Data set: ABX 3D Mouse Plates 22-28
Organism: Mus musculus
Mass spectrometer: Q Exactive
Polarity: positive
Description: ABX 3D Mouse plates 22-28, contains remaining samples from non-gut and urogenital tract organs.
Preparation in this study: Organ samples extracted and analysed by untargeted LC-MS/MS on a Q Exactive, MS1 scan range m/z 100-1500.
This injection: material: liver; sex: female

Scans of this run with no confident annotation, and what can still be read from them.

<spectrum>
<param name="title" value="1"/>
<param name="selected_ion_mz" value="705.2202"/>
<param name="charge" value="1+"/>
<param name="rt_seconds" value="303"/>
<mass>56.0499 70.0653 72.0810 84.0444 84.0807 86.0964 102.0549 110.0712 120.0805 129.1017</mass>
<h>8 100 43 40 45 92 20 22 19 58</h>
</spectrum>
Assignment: Fragments with one fitting formula: 129.1017 C6H13N2O+, 120.0805 C8H10N+, 110.0712 C5H8N3+, 102.0549 C4H8NO2+, 86.0964 C5H12N+, 84.0807 C5H10N+, 84.0444 C4H6NO+, 72.0810 C4H10N+, 70.0653 C4H8N+, 56.0499 C3H6N+. No formula scored well. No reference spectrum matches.

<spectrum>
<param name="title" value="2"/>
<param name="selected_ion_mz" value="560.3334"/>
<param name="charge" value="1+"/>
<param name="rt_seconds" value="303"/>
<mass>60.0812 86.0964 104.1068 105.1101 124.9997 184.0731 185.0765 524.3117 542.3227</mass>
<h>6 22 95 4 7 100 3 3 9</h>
<annotation>"C3H10N+" "C5H12N+" "C5H14NO+" "" "C2H6O4P+" "C5H15NO4P+" "" "" "C28H49NO7P+ (loss of H2O)"</annotation>
</spectrum>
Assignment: Likely formula C28H50NO8P ([M+H]+, ion C28H51NO8P+). Likely class: Glycerophospholipids. Confidence 0.98.

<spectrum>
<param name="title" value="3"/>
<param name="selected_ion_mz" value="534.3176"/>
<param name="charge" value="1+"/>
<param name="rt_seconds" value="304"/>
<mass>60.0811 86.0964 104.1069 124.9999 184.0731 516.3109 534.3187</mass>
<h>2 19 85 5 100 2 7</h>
<annotation>"" "C5H12N+" "C5H14NO+" "C2H6O4P+" "C5H15NO4P+" "" "precursor"</annotation>
</spectrum>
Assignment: Likely the lipid PC 18:2 (C26H48NO8P, [M+H]+). Confidence 0.88.

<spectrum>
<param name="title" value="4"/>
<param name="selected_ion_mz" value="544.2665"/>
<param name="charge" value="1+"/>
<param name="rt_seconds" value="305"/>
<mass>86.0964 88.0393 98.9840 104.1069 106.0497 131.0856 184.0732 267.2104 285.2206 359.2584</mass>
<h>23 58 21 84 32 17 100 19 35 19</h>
<annotation>"C5H12N+" "C3H6NO2+" "H4O4P+" "C5H14NO+" "C3H8NO3+" "C10H11+" "C5H15NO4P+" "C20H27+" "C20H29O+" "C23H35O3+ (loss of C3H8NO6P)"</annotation>
</spectrum>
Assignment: A weak lead: LPS 20:5, C26H42NO9P, [M+H]+. This scan alone may not settle the call. Confidence 0.64.

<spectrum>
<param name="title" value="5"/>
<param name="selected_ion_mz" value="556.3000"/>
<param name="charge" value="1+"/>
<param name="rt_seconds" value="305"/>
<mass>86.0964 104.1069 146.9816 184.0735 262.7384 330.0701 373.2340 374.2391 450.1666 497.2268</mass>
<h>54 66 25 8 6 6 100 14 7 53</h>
<annotation>"C5H12N+" "C5H14NO+" "C2H5NaO4P+" "" "" "C11H18NNaO7P+" "" "" "" "C23H39NaO8P+ (loss of C3H9N)"</annotation>
</spectrum>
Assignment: Likely formula C26H48NO8P ([M+Na]+, ion C26H48NNaO8P+). Likely class: Glycerophospholipids. Confidence 0.79.
Structure candidates for C26H48NO8P [M+Na]+, most likely first: CCCCCc1oc(CCCCCCC(=O)OCC(O)COP(=O)([O-])OCC[N+](C)(C)C)c(C)c1C (in silico): 0.12; CCCCCc1oc(CCCCCCC(=O)OC(CO)COP(=O)([O-])OCC[N+](C)(C)C)c(C)c1C (in silico): 0.05; something else: 0.83

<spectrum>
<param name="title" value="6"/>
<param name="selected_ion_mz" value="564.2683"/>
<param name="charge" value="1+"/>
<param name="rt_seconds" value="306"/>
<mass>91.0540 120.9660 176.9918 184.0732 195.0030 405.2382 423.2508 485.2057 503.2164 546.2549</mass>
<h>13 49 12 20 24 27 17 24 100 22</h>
<annotation>"C7H7+" "" "C3H7NaO5P+" "" "C3H9NaO6P+" "" "" "" "C25H37NaO7P+ (loss of C2H7NO)" ""</annotation>
</spectrum>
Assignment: Tentative composition C27H44NNaO8P+. Confidence 0.57.

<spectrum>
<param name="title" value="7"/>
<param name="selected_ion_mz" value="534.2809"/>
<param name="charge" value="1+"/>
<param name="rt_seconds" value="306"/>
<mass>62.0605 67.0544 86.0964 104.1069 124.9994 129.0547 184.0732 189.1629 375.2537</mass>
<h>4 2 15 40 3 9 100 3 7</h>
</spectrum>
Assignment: Tentative formulas, best first: C25H45NO9P+ 0.79. Top candidate: [M+H]+ of C25H44NO9P. If C25H45NO9P+: main product ions: 375.2537 C23H35O4+, 184.0732 C5H15NO4P+, 129.0547 C6H9O3+, 104.1069 C5H14NO+, 86.0964 C5H12N+. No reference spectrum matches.

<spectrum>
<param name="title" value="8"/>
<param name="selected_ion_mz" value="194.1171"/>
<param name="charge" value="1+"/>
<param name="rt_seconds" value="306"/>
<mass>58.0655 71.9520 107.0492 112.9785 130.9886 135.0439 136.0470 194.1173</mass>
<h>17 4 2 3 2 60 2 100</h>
<annotation>"C3H8N+ (loss of C8H8O2)" "" "" "" "" "C8H7O2+ (loss of C3H9N)" "" "precursor"</annotation>
</spectrum>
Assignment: [M]+ of C11H16NO2; best candidate, uncertain: (4-carboxyphenyl)methyl-trimethylazanium, C[N+](C)(C)Cc1ccc(C(=O)O)cc1. Confidence 0.57.
Structure candidates for C11H16NO2 [M]+, most likely first: (4-carboxyphenyl)methyl-trimethylazanium, C[N+](C)(C)Cc1ccc(C(=O)O)cc1: 0.57; (3-carboxyphenyl)methyl-trimethylazanium, C[N+](C)(C)Cc1cccc(C(=O)O)c1: 0.06; something else: 0.37

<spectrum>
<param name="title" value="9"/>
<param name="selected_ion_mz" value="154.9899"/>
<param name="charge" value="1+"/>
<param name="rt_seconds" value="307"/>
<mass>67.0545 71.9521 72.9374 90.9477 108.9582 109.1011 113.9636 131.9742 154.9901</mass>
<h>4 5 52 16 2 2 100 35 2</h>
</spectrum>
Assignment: Reads as inorganic or metal-containing ion. Confidence 0.80.

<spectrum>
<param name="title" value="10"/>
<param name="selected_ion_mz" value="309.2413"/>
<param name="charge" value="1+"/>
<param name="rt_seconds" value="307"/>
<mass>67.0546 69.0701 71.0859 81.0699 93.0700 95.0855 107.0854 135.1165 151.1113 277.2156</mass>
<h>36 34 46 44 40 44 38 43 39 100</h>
<annotation>"C5H7+" "C5H9+" "C5H11+" "C6H9+" "C7H9+" "C7H11+" "C8H11+" "C10H15+ (loss of C9H18O3)" "C10H15O+ (loss of C9H18O2)" "C18H29O2+ (loss of CH4O)"</annotation>
</spectrum>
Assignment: A weak lead: FA 18:3;O methyl ester, C19H32O3, [M+H]+. Confidence 0.62.

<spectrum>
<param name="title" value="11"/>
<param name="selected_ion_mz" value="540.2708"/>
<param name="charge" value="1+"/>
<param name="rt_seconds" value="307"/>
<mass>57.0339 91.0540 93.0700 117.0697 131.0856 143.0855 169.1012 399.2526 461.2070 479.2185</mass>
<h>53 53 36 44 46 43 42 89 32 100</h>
<annotation>"C3H5O+" "C7H7+" "C7H9+" "C9H9+" "C10H11+" "C11H11+" "C13H13+" "" "" ""</annotation>
</spectrum>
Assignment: Tentative composition C26H42N3O7S+. This spectrum alone may not be enough to confirm it. Confidence 0.56.

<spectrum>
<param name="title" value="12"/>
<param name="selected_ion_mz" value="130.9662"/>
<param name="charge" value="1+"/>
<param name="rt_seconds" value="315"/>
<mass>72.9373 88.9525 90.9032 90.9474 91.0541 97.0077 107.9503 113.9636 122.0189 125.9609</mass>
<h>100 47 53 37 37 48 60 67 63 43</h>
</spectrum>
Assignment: Probably not a sample metabolite as such: iron adduct ion, FeC2H5NO2+. Confidence 0.97.

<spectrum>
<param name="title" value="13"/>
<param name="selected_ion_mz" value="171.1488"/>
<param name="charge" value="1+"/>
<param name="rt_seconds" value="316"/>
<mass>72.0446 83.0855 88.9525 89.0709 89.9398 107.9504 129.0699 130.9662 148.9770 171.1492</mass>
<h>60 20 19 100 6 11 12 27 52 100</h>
<annotation>"C3H6NO+ (loss of C6H13N)" "C6H11+ (loss of C3H8N2O)" "" "C3H9N2O+ (loss of C6H10)" "" "" "" "" "" "precursor"</annotation>
</spectrum>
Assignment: [M+H]+ of C9H18N2O; best candidate, uncertain: 3-Cyclohexyl-1,1-dimethylurea, CN(C)C(=O)NC1CCCCC1. Confidence 0.59.
Structure candidates for C9H18N2O [M+H]+, most likely first: 3-Cyclohexyl-1,1-dimethylurea, CN(C)C(=O)NC1CCCCC1: 0.59; something else: 0.41

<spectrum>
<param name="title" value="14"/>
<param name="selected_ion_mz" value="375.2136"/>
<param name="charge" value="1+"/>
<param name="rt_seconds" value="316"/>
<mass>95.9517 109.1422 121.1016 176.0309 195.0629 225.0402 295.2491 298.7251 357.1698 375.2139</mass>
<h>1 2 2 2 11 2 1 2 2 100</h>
<annotation>"" "" "C9H13+" "" "C8H12NaO4+ (loss of C12H20O)" "" "" "" "" "precursor"</annotation>
</spectrum>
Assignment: Tentative composition C20H32NaO5+. Confidence 0.87.

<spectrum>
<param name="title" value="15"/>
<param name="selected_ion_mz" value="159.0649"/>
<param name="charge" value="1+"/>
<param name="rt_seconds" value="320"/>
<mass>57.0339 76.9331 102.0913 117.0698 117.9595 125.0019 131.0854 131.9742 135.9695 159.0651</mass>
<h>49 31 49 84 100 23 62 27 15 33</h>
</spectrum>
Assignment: Tentative composition C7H11O4+. This scan alone may not settle the call.

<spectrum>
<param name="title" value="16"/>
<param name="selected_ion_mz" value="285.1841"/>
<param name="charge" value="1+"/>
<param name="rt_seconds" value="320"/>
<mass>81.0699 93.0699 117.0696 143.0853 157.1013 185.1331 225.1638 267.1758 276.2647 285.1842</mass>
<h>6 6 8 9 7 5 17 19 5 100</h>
<annotation>"C6H9+" "C7H9+ (loss of C12H16O2)" "C9H9+ (loss of C10H16O2)" "C11H11+ (loss of C8H14O2)" "C12H13+ (loss of C7H12O2)" "C14H17+ (loss of C5H8O2)" "C17H21+ (loss of C2H4O2)" "" "" "precursor"</annotation>
</spectrum>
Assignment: The ion is C19H25O2+. Confidence 0.94.
Structure candidates for C19H24O2 [M+H]+, most likely first: Androsta-4,6-diene-3,17-dione, CC12CCC3C(C=CC4=CC(=O)CCC43C)C1CCC2=O: 0.28; CC12CCC3C(CCC45CC(=O)C=CC34C5)C1CCC2=O: 0.16; CC12CCC3C(C=CC45CC(=O)CCC34C5)C1CCC2=O: 0.10; something else: 0.46

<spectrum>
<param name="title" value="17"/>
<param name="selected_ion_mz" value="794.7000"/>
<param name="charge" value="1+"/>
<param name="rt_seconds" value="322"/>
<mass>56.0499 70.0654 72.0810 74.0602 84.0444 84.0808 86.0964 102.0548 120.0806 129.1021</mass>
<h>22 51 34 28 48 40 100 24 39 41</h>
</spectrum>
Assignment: Fragments with one fitting formula: 129.1021 C6H13N2O+, 120.0806 C8H10N+, 102.0548 C4H8NO2+, 86.0964 C5H12N+, 84.0808 C5H10N+, 84.0444 C4H6NO+, 74.0602 C3H8NO+, 72.0810 C4H10N+, 70.0654 C4H8N+, 56.0499 C3H6N+. No formula scored well. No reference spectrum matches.

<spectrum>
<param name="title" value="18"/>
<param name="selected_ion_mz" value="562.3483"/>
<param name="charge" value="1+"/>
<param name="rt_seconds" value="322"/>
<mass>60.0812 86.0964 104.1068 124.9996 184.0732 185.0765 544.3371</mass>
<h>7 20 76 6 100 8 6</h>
<annotation>"C3H10N+" "C5H12N+" "C5H14NO+" "C2H6O4P+" "C5H15NO4P+" "" "C28H51NO7P+ (loss of H2O)"</annotation>
</spectrum>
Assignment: Likely the lipid PC 20:2 (C28H52NO8P, [M+H]+). Confidence 0.83.

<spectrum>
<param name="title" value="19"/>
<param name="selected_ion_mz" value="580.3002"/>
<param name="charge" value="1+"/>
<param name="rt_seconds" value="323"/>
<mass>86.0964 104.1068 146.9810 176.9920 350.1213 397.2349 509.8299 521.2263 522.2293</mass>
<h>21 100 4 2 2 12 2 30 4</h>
<annotation>"C5H12N+" "C5H14NO+" "" "" "" "" "" "C25H39NaO8P+ (loss of C3H9N)" ""</annotation>
</spectrum>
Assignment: Likely formula C28H48NO8P ([M+Na]+, ion C28H48NNaO8P+). Likely class: Glycerophospholipids. Confidence 0.88.

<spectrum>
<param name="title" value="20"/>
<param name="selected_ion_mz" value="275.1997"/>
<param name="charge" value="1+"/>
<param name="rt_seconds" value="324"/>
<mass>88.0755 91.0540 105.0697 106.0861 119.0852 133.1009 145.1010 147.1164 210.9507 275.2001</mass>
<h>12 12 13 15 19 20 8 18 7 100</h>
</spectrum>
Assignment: Fragments with one fitting formula: 147.1164 C11H15+, 145.1010 C11H13+, 133.1009 C10H13+, 119.0852 C9H11+, 105.0697 C8H9+, 91.0540 C7H7+. No formula scored well. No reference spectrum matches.

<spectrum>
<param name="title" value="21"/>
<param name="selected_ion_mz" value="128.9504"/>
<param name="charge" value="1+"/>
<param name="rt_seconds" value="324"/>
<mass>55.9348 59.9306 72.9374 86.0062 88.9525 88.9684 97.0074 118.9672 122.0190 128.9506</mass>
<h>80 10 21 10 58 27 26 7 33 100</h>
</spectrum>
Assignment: Reads as inorganic or metal-containing ion. Confidence 0.80.

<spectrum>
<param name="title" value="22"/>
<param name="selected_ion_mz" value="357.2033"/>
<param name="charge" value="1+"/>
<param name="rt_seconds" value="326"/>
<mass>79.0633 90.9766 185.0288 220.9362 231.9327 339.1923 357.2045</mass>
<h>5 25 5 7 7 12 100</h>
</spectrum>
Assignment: Tentative composition C20H30NaO4+.

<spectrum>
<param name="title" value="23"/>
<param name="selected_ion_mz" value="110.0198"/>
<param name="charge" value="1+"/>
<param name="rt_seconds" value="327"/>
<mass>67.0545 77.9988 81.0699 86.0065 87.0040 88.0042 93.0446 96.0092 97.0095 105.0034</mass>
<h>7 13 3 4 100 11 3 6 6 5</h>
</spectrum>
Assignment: Probably not a sample metabolite as such: magnesium adduct ion, MgC2H4N3O+. This scan alone may not settle the call. Confidence 0.89.

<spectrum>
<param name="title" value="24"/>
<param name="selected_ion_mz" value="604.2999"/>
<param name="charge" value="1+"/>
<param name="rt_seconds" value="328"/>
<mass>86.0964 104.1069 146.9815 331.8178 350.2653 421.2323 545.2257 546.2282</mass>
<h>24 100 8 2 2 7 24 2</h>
<annotation>"C5H12N+" "C5H14NO+" "C2H5NaO4P+" "" "" "C18H39NaO7P+ (loss of C12H9NO)" "C27H39NaO8P+ (loss of C3H9N)" ""</annotation>
</spectrum>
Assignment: Tentative composition C30H48NNaO8P+. Another ion of the same compound would help confirm this. Confidence 0.71.

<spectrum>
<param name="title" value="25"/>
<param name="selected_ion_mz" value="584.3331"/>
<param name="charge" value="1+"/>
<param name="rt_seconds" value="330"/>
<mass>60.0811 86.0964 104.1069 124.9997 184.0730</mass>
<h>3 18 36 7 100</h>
<annotation>"" "C5H12N+" "C5H14NO+" "C2H6O4P+" "C5H15NO4P+"</annotation>
</spectrum>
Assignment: A weak lead: LPC 22:6;O, C30H50NO8P, [M+H]+. Confidence 0.58.

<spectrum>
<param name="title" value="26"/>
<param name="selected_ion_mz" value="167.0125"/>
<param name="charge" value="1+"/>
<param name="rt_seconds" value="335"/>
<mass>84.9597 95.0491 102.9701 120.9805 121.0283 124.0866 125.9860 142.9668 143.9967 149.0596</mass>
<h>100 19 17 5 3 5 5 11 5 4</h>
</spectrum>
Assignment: Reads as inorganic or metal-containing ion. Confidence 0.80.

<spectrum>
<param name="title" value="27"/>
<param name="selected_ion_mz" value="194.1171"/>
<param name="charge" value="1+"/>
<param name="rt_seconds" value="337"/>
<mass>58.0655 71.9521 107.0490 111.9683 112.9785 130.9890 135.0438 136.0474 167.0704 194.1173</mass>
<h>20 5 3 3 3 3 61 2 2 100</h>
<annotation>"C3H8N+ (loss of C8H8O2)" "" "C7H7O+ (loss of C4H9NO)" "" "" "" "C8H7O2+ (loss of C3H9N)" "" "" "precursor"</annotation>
</spectrum>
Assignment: Likely formula C11H16NO2 ([M]+, ion C11H16NO2+). Confidence 0.80.
Structure candidates for C11H16NO2 [M]+, most likely first: (4-carboxyphenyl)methyl-trimethylazanium, C[N+](C)(C)Cc1ccc(C(=O)O)cc1: 0.48; (3-carboxyphenyl)methyl-trimethylazanium, C[N+](C)(C)Cc1cccc(C(=O)O)c1: 0.03; something else: 0.49

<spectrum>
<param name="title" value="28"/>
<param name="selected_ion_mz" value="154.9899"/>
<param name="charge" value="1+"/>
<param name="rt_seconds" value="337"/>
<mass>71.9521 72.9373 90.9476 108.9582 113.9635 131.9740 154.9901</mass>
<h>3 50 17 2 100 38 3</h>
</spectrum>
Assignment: Reads as inorganic or metal-containing ion. Confidence 0.80.

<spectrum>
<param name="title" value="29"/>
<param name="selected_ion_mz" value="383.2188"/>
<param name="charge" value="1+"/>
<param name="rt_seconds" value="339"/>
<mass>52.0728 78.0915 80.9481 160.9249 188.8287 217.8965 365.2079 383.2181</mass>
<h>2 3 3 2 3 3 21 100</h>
<annotation>"" "" "" "" "" "" "C22H30NaO3+ (loss of H2O)" "precursor"</annotation>
</spectrum>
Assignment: Tentative composition C22H32NaO4+. Confidence 0.82.

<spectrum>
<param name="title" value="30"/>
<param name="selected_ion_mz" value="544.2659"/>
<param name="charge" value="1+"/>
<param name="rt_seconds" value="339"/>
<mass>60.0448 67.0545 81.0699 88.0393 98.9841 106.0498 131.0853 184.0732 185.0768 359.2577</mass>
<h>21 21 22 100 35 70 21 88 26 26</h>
<annotation>"C2H6NO+" "C5H7+" "C6H9+" "C3H6NO2+" "H4O4P+" "C3H8NO3+" "C10H11+" "C5H15NO4P+" "" "C23H35O3+ (loss of C3H8NO6P)"</annotation>
</spectrum>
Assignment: Likely the lipid LPS 20:5 (C26H42NO9P, [M+H]+). Confidence 0.72.

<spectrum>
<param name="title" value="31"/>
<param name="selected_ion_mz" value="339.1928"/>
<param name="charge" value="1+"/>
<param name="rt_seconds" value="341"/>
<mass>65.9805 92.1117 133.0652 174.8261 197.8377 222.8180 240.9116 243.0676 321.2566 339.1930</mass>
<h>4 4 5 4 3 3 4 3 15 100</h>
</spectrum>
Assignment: The ion is C20H28NaO3+. Another ion of the same compound would help confirm this.

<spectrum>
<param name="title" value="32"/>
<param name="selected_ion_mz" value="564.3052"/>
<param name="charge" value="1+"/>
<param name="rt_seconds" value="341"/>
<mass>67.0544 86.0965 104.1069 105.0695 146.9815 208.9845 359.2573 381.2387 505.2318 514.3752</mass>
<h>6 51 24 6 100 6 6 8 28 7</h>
<annotation>"C5H7+" "C5H12N+" "C5H14NO+" "C8H9+" "C2H5NaO4P+" "" "C23H35O3+" "" "C25H39NaO7P+ (loss of C3H9N)" ""</annotation>
</spectrum>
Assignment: A weak lead: LPC 20:5, C28H48NO7P, [M+Na]+. This scan alone may not settle the call. Confidence 0.66.

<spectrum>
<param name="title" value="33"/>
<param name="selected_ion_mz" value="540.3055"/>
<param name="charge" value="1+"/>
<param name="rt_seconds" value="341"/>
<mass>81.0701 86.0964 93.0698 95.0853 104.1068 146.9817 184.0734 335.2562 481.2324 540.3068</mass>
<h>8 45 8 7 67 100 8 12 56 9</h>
<annotation>"C6H9+" "C5H12N+" "C7H9+" "C7H11+" "C5H14NO+" "C2H5NaO4P+" "" "C19H36NaO3+" "C23H39NaO7P+ (loss of C3H9N)" "precursor"</annotation>
</spectrum>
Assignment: A weak lead: LPC 18:3, C26H48NO7P, [M+Na]+. Confidence 0.64.

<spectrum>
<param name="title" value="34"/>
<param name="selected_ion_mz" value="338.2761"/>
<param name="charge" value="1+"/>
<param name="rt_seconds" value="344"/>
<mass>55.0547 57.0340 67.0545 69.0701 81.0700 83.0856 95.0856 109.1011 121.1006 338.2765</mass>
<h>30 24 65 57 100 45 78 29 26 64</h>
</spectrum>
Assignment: A weak lead: MG 18:2, C21H38O4, [M+H-H2O]+. The selected precursor is its M+1 isotope peak. Confidence 0.62.
